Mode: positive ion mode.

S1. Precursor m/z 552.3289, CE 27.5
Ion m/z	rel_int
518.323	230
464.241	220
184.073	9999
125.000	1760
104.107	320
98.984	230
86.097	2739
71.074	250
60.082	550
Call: A weak lead: PC 18:1;O, C26H50NO9P, [M+H]+.
Annotated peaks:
- m/z 184.073 C5H15NO4P+
- m/z 125.000 C2H6O4P+
- m/z 86.097 C5H12N+
- m/z 60.082 C3H10N+

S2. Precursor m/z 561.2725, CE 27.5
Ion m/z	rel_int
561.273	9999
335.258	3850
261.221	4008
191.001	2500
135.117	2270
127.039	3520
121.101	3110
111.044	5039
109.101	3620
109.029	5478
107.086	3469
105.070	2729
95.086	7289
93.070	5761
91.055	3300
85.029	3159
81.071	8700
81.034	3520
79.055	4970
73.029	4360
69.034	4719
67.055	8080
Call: Tentative composition C27H45O10S+.
Annotated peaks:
- m/z 561.273 C27H45O10S+ (precursor)
- m/z 335.258 C21H35O3+
- m/z 261.221 C18H29O+
- m/z 191.001 C6H7O5S+
- m/z 135.117 C10H15+
- m/z 127.039 C6H7O3+
- m/z 121.101 C9H13+
- m/z 111.044 C6H7O2+
- m/z 109.101 C8H13+
- m/z 109.029 C6H5O2+
- m/z 107.086 C8H11+
- m/z 105.070 C8H9+
- m/z 95.086 C7H11+
- m/z 93.070 C7H9+
- m/z 91.055 C7H7+
- m/z 85.029 C4H5O2+
- m/z 81.071 C6H9+
- m/z 81.034 C5H5O+
- m/z 79.055 C6H7+
- m/z 73.029 C3H5O2+
- m/z 69.034 C4H5O+
- m/z 67.055 C5H7+

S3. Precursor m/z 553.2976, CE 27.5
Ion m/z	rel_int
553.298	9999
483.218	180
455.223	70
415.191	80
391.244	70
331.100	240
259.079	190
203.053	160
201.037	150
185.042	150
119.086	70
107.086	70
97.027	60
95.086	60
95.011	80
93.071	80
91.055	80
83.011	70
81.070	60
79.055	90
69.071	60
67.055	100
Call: A weak lead: MGMG 18:3;O, C27H46O10, [M+Na]+.
Annotated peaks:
- m/z 553.298 C27H46NaO10+ (precursor)
- m/z 331.100 C12H20NaO9+
- m/z 259.079 C9H16NaO7+
- m/z 203.053 C6H12NaO6+
- m/z 201.037 C6H10NaO6+
- m/z 185.042 C6H10NaO5+
- m/z 119.086 C9H11+
- m/z 107.086 C8H11+
- m/z 97.027 C3H6NaO2+
- m/z 95.086 C7H11+
- m/z 95.011 C3H4NaO2+
- m/z 93.071 C7H9+
- m/z 91.055 C7H7+
- m/z 83.011 C2H4NaO2+
- m/z 81.070 C6H9+
- m/z 79.055 C6H7+
- m/z 69.071 C5H9+
- m/z 67.055 C5H7+

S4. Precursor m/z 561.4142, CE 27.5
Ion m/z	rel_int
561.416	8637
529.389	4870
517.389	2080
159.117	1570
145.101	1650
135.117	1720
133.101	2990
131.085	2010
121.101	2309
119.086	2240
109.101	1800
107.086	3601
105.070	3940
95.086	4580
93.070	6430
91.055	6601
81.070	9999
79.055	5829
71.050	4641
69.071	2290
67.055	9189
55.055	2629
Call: Tentative composition C34H57O6+.
Annotated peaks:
- m/z 561.416 C34H57O6+ (precursor)
- m/z 529.389 C33H53O5+ (loss of CH4O)
- m/z 517.389 C32H53O5+ (loss of C2H4O)
- m/z 159.117 C12H15+
- m/z 145.101 C11H13+
- m/z 135.117 C10H15+
- m/z 133.101 C10H13+
- m/z 131.085 C10H11+
- m/z 121.101 C9H13+
- m/z 119.086 C9H11+
- m/z 109.101 C8H13+
- m/z 107.086 C8H11+
- m/z 105.070 C8H9+
- m/z 95.086 C7H11+
- m/z 93.070 C7H9+
- m/z 91.055 C7H7+
- m/z 81.070 C6H9+
- m/z 79.055 C6H7+
- m/z 71.050 C4H7O+
- m/z 69.071 C5H9+
- m/z 67.055 C5H7+
- m/z 55.055 C4H7+

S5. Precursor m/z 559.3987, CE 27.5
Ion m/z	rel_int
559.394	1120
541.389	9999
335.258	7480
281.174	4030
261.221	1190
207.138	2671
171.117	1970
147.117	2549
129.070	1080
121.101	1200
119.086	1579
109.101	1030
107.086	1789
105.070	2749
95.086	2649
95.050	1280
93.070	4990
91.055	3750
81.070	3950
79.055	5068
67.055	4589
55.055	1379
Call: Tentative composition C34H55O6+.
Annotated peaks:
- m/z 559.394 C34H55O6+ (precursor)
- m/z 541.389 C34H53O5+ (loss of H2O)
- m/z 335.258 C21H35O3+
- m/z 281.174 C16H25O4+
- m/z 261.221 C18H29O+
- m/z 207.138 C13H19O2+
- m/z 171.117 C13H15+
- m/z 147.117 C11H15+
- m/z 129.070 C10H9+
- m/z 121.101 C9H13+
- m/z 119.086 C9H11+
- m/z 109.101 C8H13+
- m/z 107.086 C8H11+
- m/z 105.070 C8H9+
- m/z 95.086 C7H11+
- m/z 95.050 C6H7O+
- m/z 93.070 C7H9+
- m/z 91.055 C7H7+
- m/z 81.070 C6H9+
- m/z 79.055 C6H7+
- m/z 67.055 C5H7+
- m/z 55.055 C4H7+

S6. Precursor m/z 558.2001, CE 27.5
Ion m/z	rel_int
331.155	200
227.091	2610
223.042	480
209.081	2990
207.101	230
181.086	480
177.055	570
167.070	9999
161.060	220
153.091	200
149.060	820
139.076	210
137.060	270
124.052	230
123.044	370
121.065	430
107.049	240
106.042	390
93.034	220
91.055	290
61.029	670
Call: Formula candidates: C25H36NO11S+ 0.74. Under C25H36NO11S+: peaks explained: 227.091 C11H15O5+, 223.042 C11H11O3S+, 209.081 C11H13O4+, 181.086 C10H13O3+, 177.055 C10H9O3+, 167.070 C9H11O3+, 149.060 C9H9O2+, 121.065 C8H9O+, 61.029 C2H5O2+. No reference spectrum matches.

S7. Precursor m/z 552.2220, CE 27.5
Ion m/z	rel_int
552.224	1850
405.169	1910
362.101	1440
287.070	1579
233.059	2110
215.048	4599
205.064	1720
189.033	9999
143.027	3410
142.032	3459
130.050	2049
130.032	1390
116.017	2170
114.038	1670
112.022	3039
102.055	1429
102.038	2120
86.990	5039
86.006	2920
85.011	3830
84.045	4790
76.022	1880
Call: Tentative composition C22H38N3O11S+.
Annotated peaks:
- m/z 552.224 C22H38N3O11S+ (precursor)
- m/z 405.169 C17H29N2O7S+ (loss of C5H9NO4)
- m/z 362.101 C13H20N3O7S+ (loss of C9H18O4)
- m/z 143.027 C5H7N2OS+
- m/z 142.032 C6H8NOS+
- m/z 130.050 C5H8NO3+
- m/z 130.032 C5H8NOS+
- m/z 116.017 C4H6NOS+
- m/z 114.038 C5H8NS+
- m/z 112.022 C5H6NS+
- m/z 102.055 C4H8NO2+
- m/z 102.038 C4H8NS+
- m/z 86.990 C3H3OS+
- m/z 86.006 C3H4NS+
- m/z 85.011 C4H5S+
- m/z 84.045 C4H6NO+
- m/z 76.022 C2H6NS+

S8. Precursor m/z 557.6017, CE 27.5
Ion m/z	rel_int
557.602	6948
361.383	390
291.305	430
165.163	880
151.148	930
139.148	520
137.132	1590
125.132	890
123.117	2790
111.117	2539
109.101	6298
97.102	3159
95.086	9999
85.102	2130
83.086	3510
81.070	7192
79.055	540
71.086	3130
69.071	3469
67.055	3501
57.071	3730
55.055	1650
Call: Tentative composition C40H77+.
Annotated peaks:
- m/z 557.602 C40H77+ (precursor)
- m/z 291.305 C21H39+
- m/z 165.163 C12H21+
- m/z 151.148 C11H19+
- m/z 139.148 C10H19+
- m/z 137.132 C10H17+
- m/z 125.132 C9H17+
- m/z 123.117 C9H15+
- m/z 111.117 C8H15+
- m/z 109.101 C8H13+
- m/z 97.102 C7H13+
- m/z 95.086 C7H11+
- m/z 85.102 C6H13+
- m/z 83.086 C6H11+
- m/z 81.070 C6H9+
- m/z 79.055 C6H7+
- m/z 71.086 C5H11+
- m/z 69.071 C5H9+
- m/z 67.055 C5H7+
- m/z 57.071 C4H9+
- m/z 55.055 C4H7+

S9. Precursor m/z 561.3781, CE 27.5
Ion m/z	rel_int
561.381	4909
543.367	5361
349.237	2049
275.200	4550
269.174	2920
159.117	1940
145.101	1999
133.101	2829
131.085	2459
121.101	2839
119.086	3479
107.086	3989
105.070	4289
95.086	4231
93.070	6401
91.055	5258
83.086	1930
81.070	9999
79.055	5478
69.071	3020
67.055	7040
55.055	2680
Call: Likely formula C33H52O7 ([M+H]+, ion C33H53O7+).
Annotated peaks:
- m/z 561.381 C33H53O7+ (precursor)
- m/z 543.367 C33H51O6+ (loss of H2O)
- m/z 349.237 C21H33O4+
- m/z 275.200 C18H27O2+
- m/z 269.174 C15H25O4+
- m/z 159.117 C12H15+
- m/z 145.101 C11H13+
- m/z 133.101 C10H13+
- m/z 131.085 C10H11+
- m/z 121.101 C9H13+
- m/z 119.086 C9H11+
- m/z 107.086 C8H11+
- m/z 105.070 C8H9+
- m/z 95.086 C7H11+
- m/z 93.070 C7H9+
- m/z 91.055 C7H7+
- m/z 83.086 C6H11+
- m/z 81.070 C6H9+
- m/z 79.055 C6H7+
- m/z 69.071 C5H9+
- m/z 67.055 C5H7+
- m/z 55.055 C4H7+

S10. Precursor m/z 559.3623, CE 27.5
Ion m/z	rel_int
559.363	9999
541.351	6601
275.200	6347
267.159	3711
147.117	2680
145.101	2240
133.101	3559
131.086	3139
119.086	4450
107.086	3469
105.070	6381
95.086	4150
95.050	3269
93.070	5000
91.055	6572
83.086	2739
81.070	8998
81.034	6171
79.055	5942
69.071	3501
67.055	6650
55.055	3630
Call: Tentative composition C33H51O7+.
Annotated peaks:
- m/z 559.363 C33H51O7+ (precursor)
- m/z 541.351 C33H49O6+ (loss of H2O)
- m/z 275.200 C18H27O2+
- m/z 267.159 C15H23O4+
- m/z 147.117 C11H15+
- m/z 145.101 C11H13+
- m/z 133.101 C10H13+
- m/z 131.086 C10H11+
- m/z 119.086 C9H11+
- m/z 107.086 C8H11+
- m/z 105.070 C8H9+
- m/z 95.086 C7H11+
- m/z 95.050 C6H7O+
- m/z 93.070 C7H9+
- m/z 91.055 C7H7+
- m/z 83.086 C6H11+
- m/z 81.070 C6H9+
- m/z 81.034 C5H5O+
- m/z 79.055 C6H7+
- m/z 69.071 C5H9+
- m/z 67.055 C5H7+
- m/z 55.055 C4H7+

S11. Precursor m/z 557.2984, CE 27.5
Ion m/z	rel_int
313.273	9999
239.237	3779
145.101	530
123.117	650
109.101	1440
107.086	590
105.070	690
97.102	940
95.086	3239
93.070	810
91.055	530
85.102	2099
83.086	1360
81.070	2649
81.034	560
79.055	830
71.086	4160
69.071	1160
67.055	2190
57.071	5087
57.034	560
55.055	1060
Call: Likely the lipid SQMG 16:0 (C25H48O11S, [M+H]+).
Annotated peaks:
- m/z 313.273 C19H37O3+
- m/z 239.237 C16H31O+
- m/z 145.101 C11H13+
- m/z 123.117 C9H15+
- m/z 109.101 C8H13+
- m/z 107.086 C8H11+
- m/z 105.070 C8H9+
- m/z 97.102 C7H13+
- m/z 95.086 C7H11+
- m/z 93.070 C7H9+
- m/z 91.055 C7H7+
- m/z 85.102 C6H13+
- m/z 83.086 C6H11+
- m/z 81.070 C6H9+
- m/z 81.034 C5H5O+
- m/z 79.055 C6H7+
- m/z 71.086 C5H11+
- m/z 69.071 C5H9+
- m/z 67.055 C5H7+
- m/z 57.071 C4H9+
- m/z 57.034 C3H5O+
- m/z 55.055 C4H7+

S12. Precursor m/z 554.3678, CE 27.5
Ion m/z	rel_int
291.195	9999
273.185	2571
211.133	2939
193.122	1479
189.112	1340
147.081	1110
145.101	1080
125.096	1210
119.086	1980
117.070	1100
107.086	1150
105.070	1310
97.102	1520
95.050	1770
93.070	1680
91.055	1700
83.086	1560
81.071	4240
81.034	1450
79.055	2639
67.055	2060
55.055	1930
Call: Likely formula C30H48O8 ([M+NH4]+, ion C30H52NO8+).
Annotated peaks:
- m/z 291.195 C18H27O3+
- m/z 273.185 C18H25O2+
- m/z 211.133 C12H19O3+
- m/z 193.122 C12H17O2+
- m/z 189.112 C9H17O4+
- m/z 147.081 C10H11O+
- m/z 145.101 C11H13+
- m/z 125.096 C8H13O+
- m/z 119.086 C9H11+
- m/z 117.070 C9H9+
- m/z 107.086 C8H11+
- m/z 105.070 C8H9+
- m/z 97.102 C7H13+
- m/z 95.050 C6H7O+
- m/z 93.070 C7H9+
- m/z 91.055 C7H7+
- m/z 83.086 C6H11+
- m/z 81.071 C6H9+
- m/z 81.034 C5H5O+
- m/z 79.055 C6H7+
- m/z 67.055 C5H7+
- m/z 55.055 C4H7+

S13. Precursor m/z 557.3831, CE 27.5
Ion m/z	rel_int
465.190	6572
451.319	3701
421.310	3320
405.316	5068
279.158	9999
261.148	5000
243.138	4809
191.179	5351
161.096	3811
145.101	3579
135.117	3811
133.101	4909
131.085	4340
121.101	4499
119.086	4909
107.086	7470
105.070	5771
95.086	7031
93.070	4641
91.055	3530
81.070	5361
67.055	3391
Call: Tentative composition C34H53O6+.
Annotated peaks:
- m/z 451.319 C30H43O3+ (loss of C4H10O3)
- m/z 421.310 C29H41O2+ (loss of C5H12O4)
- m/z 405.316 C29H41O+ (loss of C5H12O5)
- m/z 279.158 C16H23O4+
- m/z 261.148 C16H21O3+
- m/z 243.138 C16H19O2+
- m/z 191.179 C14H23+
- m/z 161.096 C11H13O+
- m/z 145.101 C11H13+
- m/z 135.117 C10H15+
- m/z 133.101 C10H13+
- m/z 131.085 C10H11+
- m/z 121.101 C9H13+
- m/z 119.086 C9H11+
- m/z 107.086 C8H11+
- m/z 105.070 C8H9+
- m/z 95.086 C7H11+
- m/z 93.070 C7H9+
- m/z 91.055 C7H7+
- m/z 81.070 C6H9+
- m/z 67.055 C5H7+

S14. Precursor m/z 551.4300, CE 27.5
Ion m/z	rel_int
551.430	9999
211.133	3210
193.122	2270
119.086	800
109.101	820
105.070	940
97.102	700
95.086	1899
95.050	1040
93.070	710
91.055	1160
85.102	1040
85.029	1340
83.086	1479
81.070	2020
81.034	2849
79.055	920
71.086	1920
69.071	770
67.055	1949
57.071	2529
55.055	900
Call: Tentative composition C33H59O6+.
Annotated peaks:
- m/z 551.430 C33H59O6+ (precursor)
- m/z 211.133 C12H19O3+
- m/z 193.122 C12H17O2+
- m/z 119.086 C9H11+
- m/z 109.101 C8H13+
- m/z 105.070 C8H9+
- m/z 97.102 C7H13+
- m/z 95.086 C7H11+
- m/z 95.050 C6H7O+
- m/z 93.070 C7H9+
- m/z 91.055 C7H7+
- m/z 85.102 C6H13+
- m/z 85.029 C4H5O2+
- m/z 83.086 C6H11+
- m/z 81.070 C6H9+
- m/z 81.034 C5H5O+
- m/z 79.055 C6H7+
- m/z 71.086 C5H11+
- m/z 69.071 C5H9+
- m/z 67.055 C5H7+
- m/z 57.071 C4H9+
- m/z 55.055 C4H7+

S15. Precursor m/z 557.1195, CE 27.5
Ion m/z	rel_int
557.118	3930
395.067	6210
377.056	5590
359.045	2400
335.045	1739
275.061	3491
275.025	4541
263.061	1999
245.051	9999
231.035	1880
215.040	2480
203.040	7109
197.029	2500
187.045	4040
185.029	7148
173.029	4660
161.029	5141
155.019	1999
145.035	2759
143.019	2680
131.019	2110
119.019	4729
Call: Losses from the precursor: C6H10O5 to 395.067, C6H12O6 to 377.056. No formula scored well. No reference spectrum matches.
